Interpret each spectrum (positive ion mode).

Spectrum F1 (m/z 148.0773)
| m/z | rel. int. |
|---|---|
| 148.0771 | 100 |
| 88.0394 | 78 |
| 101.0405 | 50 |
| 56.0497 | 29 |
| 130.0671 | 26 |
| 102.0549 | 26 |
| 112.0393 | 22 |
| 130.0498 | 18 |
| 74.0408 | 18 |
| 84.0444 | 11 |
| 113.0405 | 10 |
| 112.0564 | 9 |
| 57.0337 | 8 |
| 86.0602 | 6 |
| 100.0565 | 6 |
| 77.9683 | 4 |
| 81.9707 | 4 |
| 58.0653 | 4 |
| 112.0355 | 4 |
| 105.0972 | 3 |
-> Precursor loses H2O to 130.0671, 2 H2O to 112.0564. Low-mass fragments fit 86.0602 C4H8NO+, 57.0337 C3H5O+, 56.0497 C3H6N+. Formula: undetermined. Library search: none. tR 2.0 min.

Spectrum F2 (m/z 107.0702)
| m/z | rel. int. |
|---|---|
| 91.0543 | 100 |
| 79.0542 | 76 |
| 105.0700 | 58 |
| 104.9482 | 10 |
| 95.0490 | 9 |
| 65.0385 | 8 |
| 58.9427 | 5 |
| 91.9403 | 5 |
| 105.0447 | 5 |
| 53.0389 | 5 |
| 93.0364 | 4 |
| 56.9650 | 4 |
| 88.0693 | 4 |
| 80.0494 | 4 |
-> Best ion formula, uncertain: C4H11O3+. The call may need more than this one scan. tR 2.0 min.

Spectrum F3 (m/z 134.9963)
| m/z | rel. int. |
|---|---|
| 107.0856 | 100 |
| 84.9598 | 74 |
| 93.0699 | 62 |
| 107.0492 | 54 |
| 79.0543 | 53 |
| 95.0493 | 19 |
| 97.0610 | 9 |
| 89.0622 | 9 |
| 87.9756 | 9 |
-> Reads as inorganic or metal-containing ion. A better scan would help confirm this. tR 2.0 min.

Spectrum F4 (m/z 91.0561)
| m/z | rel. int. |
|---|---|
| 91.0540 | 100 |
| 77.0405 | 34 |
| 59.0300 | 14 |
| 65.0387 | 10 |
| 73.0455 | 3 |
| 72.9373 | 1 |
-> Precursor loses CH4O to 59.0300. Low-mass fragments fit 65.0387 C5H5+. Formula: undetermined. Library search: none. tR 2.0 min.

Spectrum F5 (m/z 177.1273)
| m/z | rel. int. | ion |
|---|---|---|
| 177.1273 | 100 | precursor |
| 149.0233 | 15 |  |
| 59.0493 | 15 | C3H7O+ |
| 159.1168 | 10 | C12H15+ |
| 149.0962 | 5 | C10H13O+ |
| 159.0132 | 4 |  |
| 159.0802 | 4 |  |
| 121.1011 | 3 | C9H13+ |
| 131.0855 | 3 | C10H11+ |
| 135.0804 | 2 | C9H11O+ |
| 119.0855 | 2 | C9H11+ |
| 107.0855 | 2 | C8H11+ |
| 95.0855 | 2 | C7H11+ |
| 135.1166 | 2 | C10H15+ |
| 91.0543 | 2 | C7H7+ |
| 117.0700 | 1 | C9H9+ |
| 162.9632 | 1 |  |
| 93.0700 | 1 | C7H9+ |
| 98.9840 | 1 |  |
| 149.1326 | 1 | C11H17+ |
| 89.0597 | 1 |  |
| 81.0697 | 1 | C6H9+ |
| 162.1040 | 1 |  |
| 107.0491 | 1 | C7H7O+ |
| 167.0227 | 1 |  |
| 149.0595 | 1 |  |
| 69.0701 | 1 |  |
| 173.8584 | 1 |  |
| 144.9975 | 1 |  |
-> Ion formula C12H17O+; adduct and structure open. tR 2.0 min.

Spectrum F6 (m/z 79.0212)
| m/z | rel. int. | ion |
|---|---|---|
| 79.0212 | 100 | precursor |
| 63.9978 | 53 |  |
| 61.0108 | 19 | C2H5S+ |
| 62.0186 | 4 |  |
| 62.9900 | 2 |  |
-> Best structure, with high confidence: Dimethyl sulfoxide, C[S+](C)[O-] (C2H6OS, [M+H]+). tR 2.0 min.
Ranked candidates for C2H6OS [M+H]+: Dimethyl sulfoxide, C[S+](C)[O-] (90%) | other (10%)

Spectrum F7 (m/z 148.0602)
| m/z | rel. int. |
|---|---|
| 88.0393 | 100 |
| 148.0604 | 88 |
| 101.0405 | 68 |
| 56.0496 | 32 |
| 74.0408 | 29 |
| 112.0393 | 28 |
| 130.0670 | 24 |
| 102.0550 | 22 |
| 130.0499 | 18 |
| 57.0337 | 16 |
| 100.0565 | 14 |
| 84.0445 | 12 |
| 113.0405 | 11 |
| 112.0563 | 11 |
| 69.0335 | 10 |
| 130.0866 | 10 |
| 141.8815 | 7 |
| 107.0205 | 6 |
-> Precursor loses H2O to 130.0499, 2 H2O to 112.0393, CH2O2 to 102.0550, C2H4O2 to 88.0393. Low-mass fragments fit 130.0499 C5H8NO3+, 102.0550 C4H8NO2+, 88.0393 C3H6NO2+, 84.0445 C4H6NO+, 57.0337 C3H5O+, 56.0496 C3H6N+. Formula: undetermined. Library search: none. tR 2.0 min.

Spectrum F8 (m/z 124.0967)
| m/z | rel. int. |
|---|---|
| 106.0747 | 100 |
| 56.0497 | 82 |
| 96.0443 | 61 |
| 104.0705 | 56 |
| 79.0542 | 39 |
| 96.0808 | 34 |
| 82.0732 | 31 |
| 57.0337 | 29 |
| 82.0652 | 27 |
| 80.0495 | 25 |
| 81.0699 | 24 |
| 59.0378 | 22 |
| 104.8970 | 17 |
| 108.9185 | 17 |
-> Formula: undetermined. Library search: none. tR 2.0 min.

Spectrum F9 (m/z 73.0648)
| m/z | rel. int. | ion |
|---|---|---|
| 55.0544 | 100 | C4H7+ |
| 73.0648 | 88 | precursor |
| 53.0388 | 5 |  |
| 53.0024 | 4 |  |
| 55.0180 | 3 |  |
| 58.0415 | 3 |  |
-> C4H9O+; most likely C4H8O as [M+H]+. No structure assigned. tR 2.0 min.
Ranked candidates for C4H8O [M+H]+: Tetrahydrofuran, C1CCOC1 (25%) | Butanone, CCC(C)=O (8%) | 2-methylpropanal, CC(C)C=O (6%) | Cyclobutanol, OC1CCC1 (3%) | other (58%)

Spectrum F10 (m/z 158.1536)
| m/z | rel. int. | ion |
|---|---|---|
| 158.1540 | 100 | precursor |
| 100.0757 | 16 | C5H10NO+ |
| 102.0913 | 14 | C5H12NO+ |
| 95.0492 | 8 |  |
| 128.0706 | 6 |  |
| 141.0005 | 6 |  |
| 144.0012 | 4 |  |
| 129.9858 | 3 |  |
| 57.0700 | 3 | C4H9+ |
| 88.0758 | 2 | C4H10NO+ |
| 105.0446 | 2 |  |
| 115.9700 | 2 |  |
| 113.0406 | 1 |  |
| 101.0403 | 1 |  |
| 143.9380 | 1 |  |
| 113.0597 | 1 |  |
| 53.0388 | 1 | C4H5+ |
| 156.0012 | 1 |  |
| 110.0605 | 1 |  |
| 70.0732 | 1 |  |
| 95.0853 | 1 | C7H11+ |
| 112.0757 | 1 |  |
| 116.1070 | 1 | C6H14NO+ |
| 98.0602 | 1 |  |
| 77.9253 | 1 |  |
| 74.9356 | 1 |  |
| 129.9235 | 1 |  |
| 77.1109 | 1 |  |
| 93.0698 | 1 |  |
| 71.0855 | 1 | C5H11+ |
-> Best ion formula, uncertain: C9H20NO+. tR 2.0 min.

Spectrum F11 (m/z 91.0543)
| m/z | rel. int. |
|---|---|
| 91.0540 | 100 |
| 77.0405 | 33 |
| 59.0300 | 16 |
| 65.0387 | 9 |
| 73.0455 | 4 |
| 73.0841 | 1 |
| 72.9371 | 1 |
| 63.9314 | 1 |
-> Best ion formula, uncertain: C7H7+. tR 2.1 min.

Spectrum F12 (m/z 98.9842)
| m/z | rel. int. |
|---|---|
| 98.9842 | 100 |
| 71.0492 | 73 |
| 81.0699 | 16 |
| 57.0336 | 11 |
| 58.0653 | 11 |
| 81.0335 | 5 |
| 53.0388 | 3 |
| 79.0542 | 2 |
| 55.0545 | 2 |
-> Formula: undetermined. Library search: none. tR 2.1 min.

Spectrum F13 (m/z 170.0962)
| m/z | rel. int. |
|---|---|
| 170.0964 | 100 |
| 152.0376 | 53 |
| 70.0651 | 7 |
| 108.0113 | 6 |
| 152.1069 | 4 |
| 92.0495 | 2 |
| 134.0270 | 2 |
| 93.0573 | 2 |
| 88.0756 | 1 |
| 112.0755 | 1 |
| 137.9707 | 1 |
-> Likely calcium adduct ion: CaC6H16N3+. tR 2.2 min.

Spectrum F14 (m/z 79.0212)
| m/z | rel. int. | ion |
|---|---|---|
| 79.0212 | 100 | precursor |
| 63.9978 | 55 |  |
| 61.0108 | 19 | C2H5S+ |
| 62.0186 | 4 |  |
| 62.9900 | 2 |  |
-> Best structure, with high confidence: Dimethyl sulfoxide, C[S+](C)[O-] (C2H6OS, [M+H]+). tR 2.2 min.
Ranked candidates for C2H6OS [M+H]+: Dimethyl sulfoxide, C[S+](C)[O-] (90%) | other (10%)

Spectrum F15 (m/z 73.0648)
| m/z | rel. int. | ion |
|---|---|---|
| 55.0544 | 100 | C4H7+ |
| 73.0648 | 80 | precursor |
| 58.0415 | 3 |  |
| 53.0024 | 3 |  |
| 53.0388 | 2 |  |
-> C4H9O+; most likely C4H8O as [M+H]+. No structure assigned. tR 2.2 min.
Ranked candidates for C4H8O [M+H]+: Butanone, CCC(C)=O (47%) | 2-methylpropanal, CC(C)C=O (11%) | other (42%)

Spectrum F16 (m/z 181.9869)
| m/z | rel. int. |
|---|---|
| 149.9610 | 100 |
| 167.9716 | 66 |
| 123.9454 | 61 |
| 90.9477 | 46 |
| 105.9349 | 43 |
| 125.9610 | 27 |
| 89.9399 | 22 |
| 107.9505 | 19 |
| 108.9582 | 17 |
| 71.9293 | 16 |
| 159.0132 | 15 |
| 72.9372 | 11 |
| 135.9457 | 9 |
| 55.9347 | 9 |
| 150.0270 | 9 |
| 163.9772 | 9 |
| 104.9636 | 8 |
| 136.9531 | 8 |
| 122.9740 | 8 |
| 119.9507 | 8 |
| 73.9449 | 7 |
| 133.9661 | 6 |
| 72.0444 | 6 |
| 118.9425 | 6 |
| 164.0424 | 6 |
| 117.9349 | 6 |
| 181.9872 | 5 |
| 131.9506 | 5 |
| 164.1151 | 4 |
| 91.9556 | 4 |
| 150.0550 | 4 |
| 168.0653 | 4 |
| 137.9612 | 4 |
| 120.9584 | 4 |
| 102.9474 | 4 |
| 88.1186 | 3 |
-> Reads as inorganic or metal-containing ion. tR 2.2 min.

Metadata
Mass spectrometer: Q Exactive HF
Sample: extract: solid-phase extraction (HLB disk), acetonitrile/water 10:90; method: LC-HRMS Q Exactive HF, positive mode; material: river surface water; setting: river, Luxembourg monitoring
Dataset: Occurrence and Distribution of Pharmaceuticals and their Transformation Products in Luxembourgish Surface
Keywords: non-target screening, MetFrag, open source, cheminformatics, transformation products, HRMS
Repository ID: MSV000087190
